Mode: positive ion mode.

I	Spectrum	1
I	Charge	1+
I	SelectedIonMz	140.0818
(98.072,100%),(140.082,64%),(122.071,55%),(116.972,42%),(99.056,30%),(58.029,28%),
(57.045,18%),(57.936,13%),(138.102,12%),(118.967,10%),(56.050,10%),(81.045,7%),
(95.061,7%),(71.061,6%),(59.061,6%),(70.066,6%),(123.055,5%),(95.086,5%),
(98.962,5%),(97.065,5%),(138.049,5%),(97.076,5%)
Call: Ion C6H10N3O+, likely [M+H]+ of C6H9N3O; structure open. (p = 0.85). Retention time: 210 s.
Peak assignments: 140.082 C6H10N3O+ (precursor); 123.055 C6H7N2O+; 122.071 C6H8N3+; 99.056 C4H7N2O+; 98.072 C4H8N3+; 97.076 C5H9N2+; 95.061 C5H7N2+; 81.045 C4H5N2+; 71.061 C3H7N2+; 70.066 C4H8N+; 59.061 C2H7N2+; 58.029 C2H4NO+; 57.045 C2H5N2+; 56.050 C3H6N+

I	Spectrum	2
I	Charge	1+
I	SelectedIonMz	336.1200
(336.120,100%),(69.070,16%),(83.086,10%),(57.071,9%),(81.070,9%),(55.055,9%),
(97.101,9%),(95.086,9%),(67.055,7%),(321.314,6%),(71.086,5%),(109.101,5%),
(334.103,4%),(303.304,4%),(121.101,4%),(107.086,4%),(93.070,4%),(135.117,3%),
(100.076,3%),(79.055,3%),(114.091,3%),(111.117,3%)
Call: [M+Na]+ of C18H19NO4; best candidate, uncertain: Coumarin 314, CCOC(=O)c1cc2cc3c4c(c2oc1=O)CCCN4CCC3. Another ion of the same compound would help confirm this. (p = 0.67). Retention time: 214 s.
Peak assignments: 336.120 C18H19NNaO4+ (precursor); 135.117 C10H15+; 121.101 C9H13+; 114.091 C6H12NO+; 111.117 C8H15+; 109.101 C8H13+; 107.086 C8H11+; 100.076 C5H10NO+; 97.101 C7H13+; 95.086 C7H11+; 93.070 C7H9+; 83.086 C6H11+; 81.070 C6H9+; 79.055 C6H7+; 71.086 C5H11+; 69.070 C5H9+; 67.055 C5H7+; 57.071 C4H9+; 55.055 C4H7+

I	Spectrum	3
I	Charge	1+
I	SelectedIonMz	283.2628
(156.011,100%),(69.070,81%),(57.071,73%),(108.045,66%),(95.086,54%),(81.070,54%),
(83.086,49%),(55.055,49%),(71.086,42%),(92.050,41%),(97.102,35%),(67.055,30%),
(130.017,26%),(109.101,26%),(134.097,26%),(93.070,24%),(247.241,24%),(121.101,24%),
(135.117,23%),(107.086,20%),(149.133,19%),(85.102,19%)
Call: Ion C18H35O2+, likely [M+H]+ of C18H34O2; structure open. (p = 0.72). Retention time: 212 s.
Peak assignments: 149.133 C11H17+; 135.117 C10H15+; 121.101 C9H13+; 109.101 C8H13+; 107.086 C8H11+; 97.102 C7H13+; 95.086 C7H11+; 93.070 C7H9+; 85.102 C6H13+; 83.086 C6H11+; 81.070 C6H9+; 71.086 C5H11+; 69.070 C5H9+; 67.055 C5H7+; 57.071 C4H9+; 55.055 C4H7+

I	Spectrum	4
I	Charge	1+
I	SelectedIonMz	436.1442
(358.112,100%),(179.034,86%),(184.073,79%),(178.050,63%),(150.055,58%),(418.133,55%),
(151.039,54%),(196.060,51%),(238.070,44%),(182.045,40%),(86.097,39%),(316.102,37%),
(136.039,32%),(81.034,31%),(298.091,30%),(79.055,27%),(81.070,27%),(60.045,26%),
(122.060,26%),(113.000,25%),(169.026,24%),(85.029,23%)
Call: Small ions: 122.060 C7H8NO+, 86.097 C5H12N+, 85.029 C4H5O2+, 81.070 C6H9+, 81.034 C5H5O+, 79.055 C6H7+, 60.045 C2H6NO+. Retention time: 200 s.

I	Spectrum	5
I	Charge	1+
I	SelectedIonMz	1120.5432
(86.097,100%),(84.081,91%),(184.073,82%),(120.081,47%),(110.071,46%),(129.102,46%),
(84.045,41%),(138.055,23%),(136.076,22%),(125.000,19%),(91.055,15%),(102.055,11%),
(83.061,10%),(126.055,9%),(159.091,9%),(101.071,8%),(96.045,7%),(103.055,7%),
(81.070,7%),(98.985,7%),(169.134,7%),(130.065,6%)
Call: Small ions: 169.134 C9H17N2O+, 159.091 C10H11N2+, 136.076 C8H10NO+, 130.065 C9H8N+, 129.102 C6H13N2O+, 126.055 C6H8NO2+, 120.081 C8H10N+, 110.071 C5H8N3+, 103.055 C8H7+, 102.055 C4H8NO2+, 101.071 C4H9N2O+, 96.045 C5H6NO+, 91.055 C7H7+, 86.097 C5H12N+, 84.081 C5H10N+, 84.045 C4H6NO+, 83.061 C4H7N2+, 81.070 C6H9+. Retention time: 201 s.

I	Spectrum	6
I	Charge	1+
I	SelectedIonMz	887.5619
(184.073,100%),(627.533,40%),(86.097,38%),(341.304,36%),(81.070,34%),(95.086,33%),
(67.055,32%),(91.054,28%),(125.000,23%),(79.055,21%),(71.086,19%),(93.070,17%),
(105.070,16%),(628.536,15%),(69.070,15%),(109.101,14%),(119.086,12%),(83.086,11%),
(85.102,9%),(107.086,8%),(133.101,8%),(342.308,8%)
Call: Small ions: 133.101 C10H13+, 119.086 C9H11+, 109.101 C8H13+, 107.086 C8H11+, 105.070 C8H9+, 95.086 C7H11+, 93.070 C7H9+, 91.054 C7H7+, 86.097 C5H12N+, 85.102 C6H13+, 83.086 C6H11+, 81.070 C6H9+, 79.055 C6H7+, 71.086 C5H11+, 69.070 C5H9+, 67.055 C5H7+. Retention time: 218 s.

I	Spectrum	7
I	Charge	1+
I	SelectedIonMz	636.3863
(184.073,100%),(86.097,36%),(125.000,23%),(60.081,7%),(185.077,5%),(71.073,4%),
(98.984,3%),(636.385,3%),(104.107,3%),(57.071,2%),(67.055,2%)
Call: Ion formula probably C31H59NO10P+. Retention time: 201 s.
Peak assignments: 636.385 C31H59NO10P+ (precursor); 184.073 C5H15NO4P+; 125.000 C2H6O4P+; 86.097 C5H12N+; 60.081 C3H10N+

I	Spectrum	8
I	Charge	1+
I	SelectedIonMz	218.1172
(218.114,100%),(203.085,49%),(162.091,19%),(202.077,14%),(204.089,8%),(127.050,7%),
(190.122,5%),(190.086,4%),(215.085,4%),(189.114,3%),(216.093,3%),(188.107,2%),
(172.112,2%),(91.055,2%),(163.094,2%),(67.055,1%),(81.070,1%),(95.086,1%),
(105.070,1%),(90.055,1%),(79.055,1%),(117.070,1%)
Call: Mass differences fit CO to 190.122. Retention time: 199 s.

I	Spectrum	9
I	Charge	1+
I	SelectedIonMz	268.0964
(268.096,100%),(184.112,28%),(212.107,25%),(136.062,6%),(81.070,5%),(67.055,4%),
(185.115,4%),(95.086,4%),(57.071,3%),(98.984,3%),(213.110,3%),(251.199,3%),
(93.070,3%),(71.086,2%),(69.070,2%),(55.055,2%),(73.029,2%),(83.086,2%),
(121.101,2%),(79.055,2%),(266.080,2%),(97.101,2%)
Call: Ion formula probably C16H14NO3+. May be an in-source fragment. (p = 0.88). Retention time: 216 s.
Peak assignments: 268.096 C16H14NO3+ (precursor); 212.107 C14H14NO+; 184.112 C13H14N+; 93.070 C7H9+; 81.070 C6H9+; 79.055 C6H7+; 73.029 C3H5O2+; 67.055 C5H7+; 55.055 C4H7+

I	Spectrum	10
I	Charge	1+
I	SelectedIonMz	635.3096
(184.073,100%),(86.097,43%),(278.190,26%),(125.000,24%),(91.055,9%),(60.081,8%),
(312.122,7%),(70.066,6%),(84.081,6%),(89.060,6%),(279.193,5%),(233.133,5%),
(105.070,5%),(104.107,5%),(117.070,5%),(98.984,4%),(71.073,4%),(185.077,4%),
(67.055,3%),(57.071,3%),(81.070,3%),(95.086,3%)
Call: Small ions: 105.070 C8H9+, 91.055 C7H7+, 89.060 C4H9O2+, 86.097 C5H12N+, 84.081 C5H10N+, 70.066 C4H8N+, 60.081 C3H10N+. Retention time: 199 s.

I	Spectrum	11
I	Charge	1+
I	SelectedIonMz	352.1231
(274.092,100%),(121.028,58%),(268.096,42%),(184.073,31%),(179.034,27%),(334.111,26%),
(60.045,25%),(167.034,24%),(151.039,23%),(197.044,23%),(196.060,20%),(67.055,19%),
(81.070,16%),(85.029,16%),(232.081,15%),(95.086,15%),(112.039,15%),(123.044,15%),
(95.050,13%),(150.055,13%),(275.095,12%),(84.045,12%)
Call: Small ions: 112.039 C5H6NO2+, 95.086 C7H11+, 95.050 C6H7O+, 85.029 C4H5O2+, 84.045 C4H6NO+, 81.070 C6H9+, 67.055 C5H7+, 60.045 C2H6NO+. Retention time: 204 s.

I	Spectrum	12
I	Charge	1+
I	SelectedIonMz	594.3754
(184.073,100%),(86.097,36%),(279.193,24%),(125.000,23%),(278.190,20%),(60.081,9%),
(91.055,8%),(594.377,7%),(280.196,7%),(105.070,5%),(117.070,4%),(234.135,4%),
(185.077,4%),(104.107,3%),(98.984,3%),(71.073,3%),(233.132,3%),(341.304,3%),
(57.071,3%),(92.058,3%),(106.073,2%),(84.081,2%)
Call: Probably PC 21:1;O, C29H57NO9P, as [M]+. (p = 0.80). Retention time: 202 s.
Peak assignments: 594.377 C29H57NO9P+ (precursor); 278.190 C13H29NO3P+; 184.073 C5H15NO4P+; 125.000 C2H6O4P+; 117.070 C9H9+; 105.070 C8H9+; 91.055 C7H7+; 86.097 C5H12N+; 60.081 C3H10N+

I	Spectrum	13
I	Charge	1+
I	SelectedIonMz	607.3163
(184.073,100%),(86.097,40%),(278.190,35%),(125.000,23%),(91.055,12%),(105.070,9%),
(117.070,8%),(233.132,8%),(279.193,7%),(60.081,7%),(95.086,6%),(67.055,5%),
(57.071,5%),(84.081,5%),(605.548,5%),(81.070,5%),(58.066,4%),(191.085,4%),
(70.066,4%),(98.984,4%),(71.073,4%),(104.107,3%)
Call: Small ions: 117.070 C9H9+, 105.070 C8H9+, 95.086 C7H11+, 91.055 C7H7+, 86.097 C5H12N+, 84.081 C5H10N+, 67.055 C5H7+, 60.081 C3H10N+, 57.071 C4H9+. Retention time: 199 s.

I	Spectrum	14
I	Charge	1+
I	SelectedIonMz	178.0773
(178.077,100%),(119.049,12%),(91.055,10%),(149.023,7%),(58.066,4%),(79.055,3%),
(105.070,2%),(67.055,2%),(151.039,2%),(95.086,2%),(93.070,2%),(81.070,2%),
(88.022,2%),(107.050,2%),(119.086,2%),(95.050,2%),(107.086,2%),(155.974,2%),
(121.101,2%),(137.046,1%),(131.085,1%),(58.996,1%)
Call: No annotation. Retention time: 199 s.

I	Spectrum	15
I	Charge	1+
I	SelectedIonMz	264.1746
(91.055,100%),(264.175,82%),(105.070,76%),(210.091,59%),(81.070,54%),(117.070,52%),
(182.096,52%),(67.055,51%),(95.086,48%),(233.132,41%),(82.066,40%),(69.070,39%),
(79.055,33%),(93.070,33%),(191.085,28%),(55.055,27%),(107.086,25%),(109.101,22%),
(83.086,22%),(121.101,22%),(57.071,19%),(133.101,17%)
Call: [M+H]+ of C19H21N; probably Nortriptyline, CNCCC=C1c2ccccc2CCc2ccccc21 or a near isomer. (p = 0.72). Retention time: 200 s.
Candidates for C19H21N [M+H]+, with the chance of each: Nortriptyline, CNCCC=C1c2ccccc2CCc2ccccc21 (0.21); CC=C1c2ccccc2CC(NC)Cc2ccccc21 (0.04); other (0.75)
Peak assignments: 264.175 C19H22N+ (precursor); 233.132 C18H17+; 191.085 C15H11+; 182.096 C13H12N+; 133.101 C10H13+; 121.101 C9H13+; 117.070 C9H9+; 109.101 C8H13+; 107.086 C8H11+; 105.070 C8H9+; 95.086 C7H11+; 93.070 C7H9+; 91.055 C7H7+; 83.086 C6H11+; 82.066 C5H8N+; 81.070 C6H9+; 79.055 C6H7+; 69.070 C5H9+; 67.055 C5H7+; 57.071 C4H9+; 55.055 C4H7+

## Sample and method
Species: Mus musculus
Mass spectrometer: Q Exactive
Run type: standard
Method: C8 column, positive mode, Q Exactive
Project: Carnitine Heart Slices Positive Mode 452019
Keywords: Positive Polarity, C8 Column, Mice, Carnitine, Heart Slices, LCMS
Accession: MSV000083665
